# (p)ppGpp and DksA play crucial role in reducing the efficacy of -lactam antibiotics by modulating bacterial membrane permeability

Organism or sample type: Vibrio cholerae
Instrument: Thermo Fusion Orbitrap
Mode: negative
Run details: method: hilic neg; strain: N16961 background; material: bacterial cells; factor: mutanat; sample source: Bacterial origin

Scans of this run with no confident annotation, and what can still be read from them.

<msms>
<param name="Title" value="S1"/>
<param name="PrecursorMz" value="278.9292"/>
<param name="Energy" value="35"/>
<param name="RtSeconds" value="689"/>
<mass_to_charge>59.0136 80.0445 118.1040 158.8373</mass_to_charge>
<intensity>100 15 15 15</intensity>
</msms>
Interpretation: Likely salt cluster ion: C4H6O8ClNaK-. This scan alone may not settle the call.

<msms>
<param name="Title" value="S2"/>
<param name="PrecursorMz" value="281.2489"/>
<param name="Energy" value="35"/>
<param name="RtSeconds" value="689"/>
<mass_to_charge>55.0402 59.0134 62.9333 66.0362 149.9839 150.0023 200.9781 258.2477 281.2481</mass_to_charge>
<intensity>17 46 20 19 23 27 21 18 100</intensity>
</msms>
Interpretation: Tentative composition C18H33O2-. This scan alone may not settle the call.

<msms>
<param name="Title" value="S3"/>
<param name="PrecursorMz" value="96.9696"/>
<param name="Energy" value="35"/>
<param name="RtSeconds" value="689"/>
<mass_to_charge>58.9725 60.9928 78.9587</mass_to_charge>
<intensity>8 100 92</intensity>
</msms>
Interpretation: Tentative composition CH2ClO3-. This scan alone may not settle the call.
Candidates, with the chance of each: chloromethanetriol, OC(O)(O)Cl as [M-H]- 0.19 | Carbonic acid, O=C(O)O as [M+Cl]- 0.05 | none of these 0.76
Fragment ions: 78.9587 = CClO2- (H2O lost) | 60.9928 = CHO3- (HCl lost)

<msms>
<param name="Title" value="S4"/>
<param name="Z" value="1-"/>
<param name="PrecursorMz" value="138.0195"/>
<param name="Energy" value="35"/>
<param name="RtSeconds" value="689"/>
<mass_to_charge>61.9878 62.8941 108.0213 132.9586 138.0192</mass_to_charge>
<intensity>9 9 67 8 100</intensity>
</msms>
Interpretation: Ion formula C6H4NO3-; adduct and structure open.

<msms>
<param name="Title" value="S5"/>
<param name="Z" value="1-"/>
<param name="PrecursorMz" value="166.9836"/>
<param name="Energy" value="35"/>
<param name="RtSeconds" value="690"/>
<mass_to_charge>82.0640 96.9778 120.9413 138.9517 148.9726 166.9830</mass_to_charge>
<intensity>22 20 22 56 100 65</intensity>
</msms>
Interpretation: Reads as inorganic or metal-containing ion.

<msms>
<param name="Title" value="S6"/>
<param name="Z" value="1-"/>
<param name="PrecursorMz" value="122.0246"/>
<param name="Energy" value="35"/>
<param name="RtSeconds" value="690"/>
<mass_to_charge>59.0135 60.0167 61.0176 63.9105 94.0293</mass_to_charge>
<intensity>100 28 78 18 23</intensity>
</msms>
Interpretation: Likely formula C6H5NO2 ([M-H]-, ion C6H4NO2-).

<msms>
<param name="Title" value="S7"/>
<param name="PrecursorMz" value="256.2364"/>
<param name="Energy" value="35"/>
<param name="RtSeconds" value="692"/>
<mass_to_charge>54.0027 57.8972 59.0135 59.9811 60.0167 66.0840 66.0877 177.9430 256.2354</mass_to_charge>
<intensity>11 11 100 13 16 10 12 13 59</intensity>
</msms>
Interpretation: Likely formula C16H32O2 ([M-H]-, ion C16H31O2-). What was isolated is the M+1 isotope of that ion.

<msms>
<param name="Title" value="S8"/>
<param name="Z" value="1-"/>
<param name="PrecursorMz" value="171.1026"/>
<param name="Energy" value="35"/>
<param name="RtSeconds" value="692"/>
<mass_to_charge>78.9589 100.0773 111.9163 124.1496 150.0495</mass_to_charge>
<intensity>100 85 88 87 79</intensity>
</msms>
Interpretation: Tentative composition C9H15O3-. Some main peaks are unassigned, so the spectrum may be mixed.

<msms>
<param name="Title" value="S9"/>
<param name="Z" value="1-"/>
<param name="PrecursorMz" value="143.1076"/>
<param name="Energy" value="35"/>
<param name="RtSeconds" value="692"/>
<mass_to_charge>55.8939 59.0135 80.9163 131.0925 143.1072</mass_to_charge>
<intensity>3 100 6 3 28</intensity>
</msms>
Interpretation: Likely formula C8H16O2 ([M-H]-, ion C8H15O2-).
Candidates for C8H16O2 [M-H]-, with the chance of each: Hexyl acetate, CCCCCCOC(C)=O 0.25 | none of these 0.75
Fragment ions: 143.1072 = C8H15O2- (precursor) | 59.0135 = C2H3O2- (C6H12 lost)

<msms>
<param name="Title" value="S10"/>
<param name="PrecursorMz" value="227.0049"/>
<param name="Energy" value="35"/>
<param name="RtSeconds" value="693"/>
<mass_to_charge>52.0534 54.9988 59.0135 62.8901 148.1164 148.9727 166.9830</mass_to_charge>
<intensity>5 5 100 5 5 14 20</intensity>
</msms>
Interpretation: Unknown. The spectrum may be mixed.

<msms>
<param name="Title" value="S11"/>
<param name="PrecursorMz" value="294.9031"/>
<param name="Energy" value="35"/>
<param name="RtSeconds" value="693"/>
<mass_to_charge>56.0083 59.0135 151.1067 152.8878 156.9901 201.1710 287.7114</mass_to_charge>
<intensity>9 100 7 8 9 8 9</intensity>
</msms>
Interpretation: Likely salt cluster ion: C4H6O8ClK2-.

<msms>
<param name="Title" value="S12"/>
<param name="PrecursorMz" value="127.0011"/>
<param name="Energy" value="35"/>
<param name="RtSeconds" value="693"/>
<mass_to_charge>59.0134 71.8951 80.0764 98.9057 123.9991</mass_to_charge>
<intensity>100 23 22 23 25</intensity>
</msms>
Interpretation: Tentative composition C3H4NaO4-. Another ion of the same compound would help confirm this.
Fragment ions: 59.0134 = C2H3O2- (CHNaO2 lost)

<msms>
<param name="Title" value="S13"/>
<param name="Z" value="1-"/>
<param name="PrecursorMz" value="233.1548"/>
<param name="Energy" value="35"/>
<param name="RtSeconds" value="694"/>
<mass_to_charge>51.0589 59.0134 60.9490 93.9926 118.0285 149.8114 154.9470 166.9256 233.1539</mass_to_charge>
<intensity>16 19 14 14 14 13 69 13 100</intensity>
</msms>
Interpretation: Tentative composition C15H21O2-. This scan alone may not settle the call. Some main peaks are unassigned, so the spectrum may be mixed.

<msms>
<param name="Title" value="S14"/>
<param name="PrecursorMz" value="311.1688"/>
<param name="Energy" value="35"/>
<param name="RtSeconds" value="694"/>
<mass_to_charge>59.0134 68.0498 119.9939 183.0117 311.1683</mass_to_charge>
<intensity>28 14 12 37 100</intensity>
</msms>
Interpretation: Likely formula C17H28O3S ([M-H]-, ion C17H27O3S-). This scan alone may not settle the call. The spectrum may be mixed.
Candidates for C17H28O3S [M-H]-, with the chance of each: 4-undecan-3-ylbenzenesulfonic acid, CCCCCCCCC(CC)c1ccc(S(=O)(=O)O)cc1 0.05 | C11-LAS, CCCCCCC(CCCC)c1ccc(S(=O)(=O)O)cc1 0.05 | 4-undecan-4-ylbenzenesulfonic acid, CCCCCCCC(CCC)c1ccc(S(=O)(=O)O)cc1 (in silico) 0.03 | 4-undecylbenzenesulfonic acid, CCCCCCCCCCCc1ccc(S(=O)(=O)O)cc1 0.03 | none of these 0.84
Fragment ions: 311.1683 = C17H27O3S- (precursor) | 183.0117 = C8H7O3S- | 59.0134 = C2H3O2-

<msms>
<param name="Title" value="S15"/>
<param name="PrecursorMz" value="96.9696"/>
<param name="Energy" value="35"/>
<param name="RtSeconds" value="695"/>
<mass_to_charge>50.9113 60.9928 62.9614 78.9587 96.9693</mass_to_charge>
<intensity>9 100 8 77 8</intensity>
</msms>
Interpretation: Likely formula CH3ClO3 ([M-H]-, ion CH2ClO3-). This scan alone may not settle the call.
Candidates, with the chance of each: chloromethanetriol, OC(O)(O)Cl as [M-H]- 0.32 | Carbonic acid, O=C(O)O as [M+Cl]- 0.04 | none of these 0.64
Fragment ions: 96.9693 = CH2ClO3- (precursor) | 78.9587 = CClO2- (H2O lost) | 60.9928 = CHO3- (HCl lost)
